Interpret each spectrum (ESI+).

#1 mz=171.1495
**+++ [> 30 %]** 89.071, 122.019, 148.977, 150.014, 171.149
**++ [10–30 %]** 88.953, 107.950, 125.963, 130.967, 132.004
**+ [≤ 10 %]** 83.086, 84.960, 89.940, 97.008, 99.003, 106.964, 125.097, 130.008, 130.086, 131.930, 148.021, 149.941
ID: Ion formula probably C9H19N2O+. This spectrum alone may not be enough to confirm it. Much of the strong signal is not assigned to this ion. Elutes at 1.8 min.

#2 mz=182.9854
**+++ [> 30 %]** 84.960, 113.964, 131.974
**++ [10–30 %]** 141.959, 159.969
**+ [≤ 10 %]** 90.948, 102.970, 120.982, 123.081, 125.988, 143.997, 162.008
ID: Likely inorganic or metal-containing ion. Confidence 0.80. Elutes at 1.8 min.

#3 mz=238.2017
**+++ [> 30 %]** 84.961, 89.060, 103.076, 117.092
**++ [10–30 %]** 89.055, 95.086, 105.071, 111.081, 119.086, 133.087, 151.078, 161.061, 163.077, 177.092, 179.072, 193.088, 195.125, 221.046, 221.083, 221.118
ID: Ion formula probably C11H28NO4+. This spectrum alone may not be enough to confirm it. Elutes at 1.9 min.

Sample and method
Organism: Zea mays
Mass spectrometer: Q-Exactive
Preparation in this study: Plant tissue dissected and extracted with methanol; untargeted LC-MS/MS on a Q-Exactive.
Treatment: untreated control
Extract: methanol
Material: corn plant tissue
Title: Corn-Bacillus Interaction V
Keywords: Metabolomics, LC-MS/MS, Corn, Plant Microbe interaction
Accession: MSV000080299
